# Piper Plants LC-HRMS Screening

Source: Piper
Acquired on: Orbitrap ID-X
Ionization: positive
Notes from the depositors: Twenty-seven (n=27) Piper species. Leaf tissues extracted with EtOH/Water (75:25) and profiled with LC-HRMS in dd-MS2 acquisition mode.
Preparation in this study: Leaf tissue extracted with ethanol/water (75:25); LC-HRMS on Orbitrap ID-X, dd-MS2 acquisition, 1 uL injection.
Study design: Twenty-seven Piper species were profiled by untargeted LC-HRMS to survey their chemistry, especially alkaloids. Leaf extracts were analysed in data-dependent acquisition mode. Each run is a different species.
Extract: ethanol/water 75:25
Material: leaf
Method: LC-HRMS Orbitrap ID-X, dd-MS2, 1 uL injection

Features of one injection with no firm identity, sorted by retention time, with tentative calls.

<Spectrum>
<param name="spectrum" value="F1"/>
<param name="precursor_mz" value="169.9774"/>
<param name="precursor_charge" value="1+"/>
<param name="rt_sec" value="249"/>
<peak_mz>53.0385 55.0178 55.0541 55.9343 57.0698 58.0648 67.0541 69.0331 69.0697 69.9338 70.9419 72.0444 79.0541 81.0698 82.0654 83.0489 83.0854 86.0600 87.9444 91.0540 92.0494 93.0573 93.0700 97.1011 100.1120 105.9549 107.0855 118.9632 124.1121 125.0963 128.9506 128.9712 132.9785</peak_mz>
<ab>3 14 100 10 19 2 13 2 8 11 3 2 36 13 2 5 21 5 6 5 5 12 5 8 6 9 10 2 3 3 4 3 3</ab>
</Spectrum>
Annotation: No confident formula. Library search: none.

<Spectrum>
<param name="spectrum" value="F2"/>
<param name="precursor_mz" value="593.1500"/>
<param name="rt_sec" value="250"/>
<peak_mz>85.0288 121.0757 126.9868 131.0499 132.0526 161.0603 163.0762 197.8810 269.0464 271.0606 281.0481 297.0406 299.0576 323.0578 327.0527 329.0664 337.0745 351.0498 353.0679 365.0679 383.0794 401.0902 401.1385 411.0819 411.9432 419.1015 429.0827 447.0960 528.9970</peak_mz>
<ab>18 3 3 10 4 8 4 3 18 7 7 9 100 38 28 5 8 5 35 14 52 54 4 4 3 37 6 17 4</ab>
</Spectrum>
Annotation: The ion is C27H29O15+. Another ion of the same compound would help confirm this.

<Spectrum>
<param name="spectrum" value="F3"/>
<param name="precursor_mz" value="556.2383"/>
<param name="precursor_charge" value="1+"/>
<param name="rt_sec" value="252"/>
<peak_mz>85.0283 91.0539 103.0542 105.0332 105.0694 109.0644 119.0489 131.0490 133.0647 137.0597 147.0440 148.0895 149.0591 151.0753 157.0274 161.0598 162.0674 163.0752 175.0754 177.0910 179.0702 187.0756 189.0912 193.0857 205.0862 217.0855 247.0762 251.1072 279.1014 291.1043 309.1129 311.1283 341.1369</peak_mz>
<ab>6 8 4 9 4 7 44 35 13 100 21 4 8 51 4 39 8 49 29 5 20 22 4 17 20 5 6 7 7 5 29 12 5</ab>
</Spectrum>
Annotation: Tentatively COc1cc(C(OC2OC(CO)C(O)C(O)C2O)C(CO)Oc2ccc(C=CCO)cc2OC)ccc1O or a related isomer (C26H34O12, [M+NH4]+). Confidence 0.53.
Fragment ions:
  m/z 85.0283 C4H5O2+
  m/z 91.0539 C7H7+
  m/z 103.0542 C8H7+
  m/z 105.0332 C7H5O+
  m/z 105.0694 C8H9+
  m/z 109.0644 C7H9O+
  m/z 119.0489 C8H7O+
  m/z 131.0490 C9H7O+
  m/z 133.0647 C9H9O+
  m/z 137.0597 C8H9O2+
  m/z 147.0440 C9H7O2+
  m/z 149.0591 C9H9O2+
  m/z 151.0753 C9H11O2+
  m/z 161.0598 C10H9O2+
  m/z 163.0752 C10H11O2+
  m/z 175.0754 C11H11O2+
  m/z 177.0910 C11H13O2+
  m/z 179.0702 C10H11O3+
  m/z 187.0756 C12H11O2+
  m/z 193.0857 C11H13O3+
  m/z 205.0862 C12H13O3+
  m/z 217.0855 C13H13O3+
  m/z 279.1014 C18H15O3+
Structure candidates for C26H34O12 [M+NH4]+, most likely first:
  Citrusin A, COc1cc(C=CCO)ccc1OC(CO)C(O)c1ccc(OC2OC(CO)C(O)C(O)C2O)c(OC)c1 0.30
  COc1ccc(C(OC2OC(CO)C(O)C(O)C2O)C(CO)Oc2ccc(C=CCO)cc2OC)cc1O 0.13
  COc1cc(C(OC2OC(CO)C(O)C(O)C2O)C(CO)Oc2ccc(C=CCO)cc2OC)ccc1O 0.11
  COc1cc(C(O)C(CO)Oc2ccc(C=CCOC3OC(CO)C(O)C(O)C3O)cc2OC)ccc1O 0.07
  COc1cc(C(O)C(COC2OC(CO)C(O)C(O)C2O)Oc2ccc(C=CCO)cc2OC)ccc1O 0.07
  other 0.32

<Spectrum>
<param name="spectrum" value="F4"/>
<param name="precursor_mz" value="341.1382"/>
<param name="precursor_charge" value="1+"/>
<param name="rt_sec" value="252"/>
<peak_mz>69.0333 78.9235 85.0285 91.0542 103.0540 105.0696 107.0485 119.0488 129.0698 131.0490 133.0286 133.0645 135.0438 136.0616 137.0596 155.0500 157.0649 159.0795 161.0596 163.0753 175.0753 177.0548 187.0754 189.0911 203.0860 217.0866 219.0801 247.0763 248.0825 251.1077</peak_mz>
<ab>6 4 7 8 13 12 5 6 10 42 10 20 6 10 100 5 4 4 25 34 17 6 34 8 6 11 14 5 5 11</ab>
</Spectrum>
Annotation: The ion is C20H21O5+. A better scan would help confirm this. Confidence 0.97.
Fragment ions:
  m/z 69.0333 C4H5O+
  m/z 85.0285 C4H5O2+
  m/z 91.0542 C7H7+
  m/z 103.0540 C8H7+
  m/z 105.0696 C8H9+
  m/z 107.0485 C7H7O+
  m/z 119.0488 C8H7O+
  m/z 129.0698 C10H9+
  m/z 131.0490 C9H7O+
  m/z 133.0286 C8H5O2+
  m/z 133.0645 C9H9O+
  m/z 135.0438 C8H7O2+
  m/z 137.0596 C8H9O2+
  m/z 157.0649 C11H9O+
  m/z 159.0795 C11H11O+
  m/z 161.0596 C10H9O2+
  m/z 163.0753 C10H11O2+
  m/z 175.0753 C11H11O2+
  m/z 177.0548 C10H9O3+
  m/z 187.0754 C12H11O2+
  m/z 189.0911 C12H13O2+
  m/z 203.0860 C16H11+
  m/z 219.0801 C16H11O+
Structure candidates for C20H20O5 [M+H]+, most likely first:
  Futoenone, COC1=CC23CC(CC(c4ccc5c(c4)OCO5)C2C)OC3=CC1=O 0.10
  Burchellin, C=CCC12C=C(OC)C(=O)C=C1OC(c1ccc3c(c1)OCO3)C2C 0.04
  C=CCC12C(=O)C=C(OC)C(=O)C1C(c1ccc3c(c1)OCO3)C2C 0.03
  other 0.83

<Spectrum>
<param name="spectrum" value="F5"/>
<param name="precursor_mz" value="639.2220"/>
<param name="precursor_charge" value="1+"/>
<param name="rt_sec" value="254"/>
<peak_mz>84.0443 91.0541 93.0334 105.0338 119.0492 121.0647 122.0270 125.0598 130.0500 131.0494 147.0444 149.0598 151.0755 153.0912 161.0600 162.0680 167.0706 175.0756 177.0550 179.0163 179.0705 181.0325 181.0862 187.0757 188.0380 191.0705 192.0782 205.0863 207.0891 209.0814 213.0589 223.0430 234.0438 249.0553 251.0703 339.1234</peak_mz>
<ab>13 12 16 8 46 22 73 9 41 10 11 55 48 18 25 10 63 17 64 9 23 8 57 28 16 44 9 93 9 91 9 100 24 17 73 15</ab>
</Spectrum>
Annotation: Small ions: 167.0706 C9H11O3+, 153.0912 C9H13O2+, 151.0755 C9H11O2+, 130.0500 C5H8NO3+, 125.0598 C7H9O2+, 121.0647 C8H9O+, 93.0334 C6H5O+, 91.0541 C7H7+, 84.0443 C4H6NO+. No confident formula. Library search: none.

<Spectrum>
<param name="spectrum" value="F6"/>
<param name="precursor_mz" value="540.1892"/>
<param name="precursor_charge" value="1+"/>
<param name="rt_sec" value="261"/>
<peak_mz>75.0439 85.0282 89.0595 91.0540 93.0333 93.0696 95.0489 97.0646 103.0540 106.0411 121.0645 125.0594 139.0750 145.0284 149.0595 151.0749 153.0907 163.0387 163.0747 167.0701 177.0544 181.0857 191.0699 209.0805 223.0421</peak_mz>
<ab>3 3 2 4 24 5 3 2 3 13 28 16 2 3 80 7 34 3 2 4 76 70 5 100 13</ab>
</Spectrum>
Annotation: Small ions: 125.0594 C7H9O2+, 121.0645 C8H9O+, 93.0696 C7H9+, 93.0333 C6H5O+. Candidate ion formulas, none certain: C25H34NO10S+, score 0.23; C19H35NNaO15+, score 0.12. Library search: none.

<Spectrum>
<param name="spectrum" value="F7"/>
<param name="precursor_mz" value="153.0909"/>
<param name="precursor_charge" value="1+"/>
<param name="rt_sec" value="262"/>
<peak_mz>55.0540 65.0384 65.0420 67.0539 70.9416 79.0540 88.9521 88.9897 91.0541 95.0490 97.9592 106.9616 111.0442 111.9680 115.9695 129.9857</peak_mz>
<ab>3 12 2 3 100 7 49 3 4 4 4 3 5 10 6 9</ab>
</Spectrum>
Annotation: The ion is C9H13O2+. Much of the strong signal is not assigned to this ion.

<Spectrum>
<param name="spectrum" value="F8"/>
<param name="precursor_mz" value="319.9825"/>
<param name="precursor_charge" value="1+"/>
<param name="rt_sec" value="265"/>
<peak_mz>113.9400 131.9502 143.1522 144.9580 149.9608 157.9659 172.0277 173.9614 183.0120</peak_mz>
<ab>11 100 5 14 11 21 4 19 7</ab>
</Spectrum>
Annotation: Reads as inorganic or metal-containing ion. Confidence 0.80.

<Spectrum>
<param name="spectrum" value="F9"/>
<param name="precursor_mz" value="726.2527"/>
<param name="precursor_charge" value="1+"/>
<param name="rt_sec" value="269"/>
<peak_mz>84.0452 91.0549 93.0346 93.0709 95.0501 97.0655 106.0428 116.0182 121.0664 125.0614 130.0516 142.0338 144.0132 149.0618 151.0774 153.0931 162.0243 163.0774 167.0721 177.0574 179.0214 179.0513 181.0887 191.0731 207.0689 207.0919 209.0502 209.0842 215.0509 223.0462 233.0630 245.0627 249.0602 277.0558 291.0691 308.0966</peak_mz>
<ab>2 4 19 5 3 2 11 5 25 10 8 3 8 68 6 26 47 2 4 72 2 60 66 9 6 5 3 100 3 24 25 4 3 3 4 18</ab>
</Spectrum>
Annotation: Tentative composition C32H44N3O14S+. Likely class: Carboxylic acids and derivatives. Confidence 0.84.
Fragment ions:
  m/z 144.0132 CH6NO7+
  m/z 162.0243 C8H6N2S+•
  m/z 177.0574 C7H13O3S+
  m/z 179.0513 C10H11OS+
  m/z 181.0887 C7H17O3S+
  m/z 191.0731 C8H15O3S+
  m/z 207.0689 C8H15O4S+
  m/z 209.0842 C8H17O4S+
  m/z 223.0462 C10H9NO5+•
  m/z 233.0630 C13H13O2S+
  m/z 245.0627 C14H13O2S+
  m/z 308.0966 C11H18NO9+
Structure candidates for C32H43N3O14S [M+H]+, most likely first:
  COc1cc(C(SCC(NC(=O)CCC(N)C(=O)O)C(=O)NCC(=O)O)C(CO)Oc2c(OC)cc(C=CCO)cc2OC)cc(OC)c1O (in silico) 0.12
  other 0.88

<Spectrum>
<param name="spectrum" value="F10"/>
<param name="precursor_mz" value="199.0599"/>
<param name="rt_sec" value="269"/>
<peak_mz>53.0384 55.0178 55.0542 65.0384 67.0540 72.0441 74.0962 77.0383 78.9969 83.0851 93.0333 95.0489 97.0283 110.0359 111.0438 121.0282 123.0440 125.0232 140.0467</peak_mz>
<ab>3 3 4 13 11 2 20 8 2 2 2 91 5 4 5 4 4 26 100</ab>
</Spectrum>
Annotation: Tentatively Syringic acid, COc1cc(C(=O)O)cc(OC)c1O (C9H10O5, [M+H]+). Likely class: Benzene and substituted derivatives. Confidence 0.52.
Fragment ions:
  m/z 55.0542 C4H7+
  m/z 65.0384 C5H5+
  m/z 67.0540 C5H7+
  m/z 77.0383 C6H5+
  m/z 95.0489 C6H7O+
  m/z 97.0283 C5H5O2+
  m/z 111.0438 C6H7O2+
  m/z 121.0282 C7H5O2+
  m/z 123.0440 C7H7O2+
  m/z 125.0232 C6H5O3+
  m/z 140.0467 C7H8O3+•
Structure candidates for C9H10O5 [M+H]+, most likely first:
  Syringic acid, COc1cc(C(=O)O)cc(OC)c1O 0.52
  3-Hydroxy-4,5-dimethoxybenzoic acid, COc1cc(C(=O)O)cc(O)c1OC 0.05
  other 0.43

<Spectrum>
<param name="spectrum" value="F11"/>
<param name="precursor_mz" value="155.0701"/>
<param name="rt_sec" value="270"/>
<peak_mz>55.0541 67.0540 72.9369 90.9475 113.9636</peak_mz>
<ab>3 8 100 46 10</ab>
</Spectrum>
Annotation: The ion is C8H11O3+. Much of the strong signal is not assigned to this ion.

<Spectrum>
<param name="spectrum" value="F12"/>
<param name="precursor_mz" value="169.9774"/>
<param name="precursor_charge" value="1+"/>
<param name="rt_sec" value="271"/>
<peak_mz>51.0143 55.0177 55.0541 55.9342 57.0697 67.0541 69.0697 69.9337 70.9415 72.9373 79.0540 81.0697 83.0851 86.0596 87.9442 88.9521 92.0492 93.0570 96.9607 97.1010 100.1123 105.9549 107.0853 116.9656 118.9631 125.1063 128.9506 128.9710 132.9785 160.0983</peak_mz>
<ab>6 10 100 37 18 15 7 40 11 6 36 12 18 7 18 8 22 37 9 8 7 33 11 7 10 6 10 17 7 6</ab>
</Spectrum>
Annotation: No confident formula. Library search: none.

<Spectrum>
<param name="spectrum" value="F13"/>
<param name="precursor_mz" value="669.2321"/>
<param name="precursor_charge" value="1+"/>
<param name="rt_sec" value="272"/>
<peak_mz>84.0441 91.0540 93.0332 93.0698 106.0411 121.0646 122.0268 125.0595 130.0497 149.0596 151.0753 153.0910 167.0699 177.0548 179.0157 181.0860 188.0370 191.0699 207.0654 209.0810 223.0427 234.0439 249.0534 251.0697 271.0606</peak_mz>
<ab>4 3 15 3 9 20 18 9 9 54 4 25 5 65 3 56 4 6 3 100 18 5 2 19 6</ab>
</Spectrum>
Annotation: Small ions: 153.0910 C9H13O2+, 130.0497 C5H8NO3+, 125.0595 C7H9O2+, 121.0646 C8H9O+, 93.0332 C6H5O+. No confident formula. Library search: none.

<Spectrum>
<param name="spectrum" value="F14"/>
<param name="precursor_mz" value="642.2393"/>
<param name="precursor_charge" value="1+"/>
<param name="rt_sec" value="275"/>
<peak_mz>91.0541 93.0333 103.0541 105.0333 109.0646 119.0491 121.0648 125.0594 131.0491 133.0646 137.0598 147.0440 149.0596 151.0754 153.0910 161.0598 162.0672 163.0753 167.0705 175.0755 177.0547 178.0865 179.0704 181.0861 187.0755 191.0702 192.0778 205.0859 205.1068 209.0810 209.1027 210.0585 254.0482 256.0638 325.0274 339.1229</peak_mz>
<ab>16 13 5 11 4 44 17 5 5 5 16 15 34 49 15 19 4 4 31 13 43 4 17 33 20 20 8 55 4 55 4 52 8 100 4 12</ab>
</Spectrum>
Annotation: Small ions: 167.0705 C9H11O3+, 153.0910 C9H13O2+, 151.0754 C9H11O2+, 137.0598 C8H9O2+, 125.0594 C7H9O2+, 121.0648 C8H9O+, 93.0333 C6H5O+, 91.0541 C7H7+. Often a marker: 91.0541 (benzyl or tropylium); isomers are possible. No confident formula. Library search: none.

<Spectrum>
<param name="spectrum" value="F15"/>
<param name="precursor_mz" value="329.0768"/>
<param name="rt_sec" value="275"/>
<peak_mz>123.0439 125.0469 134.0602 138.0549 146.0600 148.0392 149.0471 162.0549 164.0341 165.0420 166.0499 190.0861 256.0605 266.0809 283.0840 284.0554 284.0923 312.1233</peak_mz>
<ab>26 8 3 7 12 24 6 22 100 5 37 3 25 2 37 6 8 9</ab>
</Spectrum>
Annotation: Tentative composition C16H13N2O6+. Confidence 0.56.
Fragment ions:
  m/z 123.0439 C7H7O2+
  m/z 138.0549 C7H8NO2+
  m/z 146.0600 C9H8NO+
  m/z 148.0392 C8H6NO2+
  m/z 162.0549 C9H8NO2+
  m/z 164.0341 C8H6NO3+
  m/z 166.0499 C8H8NO3+
  m/z 256.0605 C14H10NO4+
  m/z 284.0554 C15H10NO5+
Structure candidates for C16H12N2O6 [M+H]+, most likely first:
  O=C1c2c(ccc(O)c2O)CN1N1Cc2ccc(O)c(O)c2C1=O 0.13
  Oc1cc2[nH]cc(OOc3c[nH]c4cc(O)c(O)cc34)c2cc1O (in silico) 0.04
  other 0.83

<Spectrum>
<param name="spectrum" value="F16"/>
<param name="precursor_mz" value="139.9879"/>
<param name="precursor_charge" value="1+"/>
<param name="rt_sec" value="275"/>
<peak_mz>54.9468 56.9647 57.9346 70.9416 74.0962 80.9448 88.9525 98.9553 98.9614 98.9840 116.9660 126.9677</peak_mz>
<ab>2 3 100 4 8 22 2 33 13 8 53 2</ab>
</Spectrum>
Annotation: Reads as inorganic or metal-containing ion. Confidence 0.80.
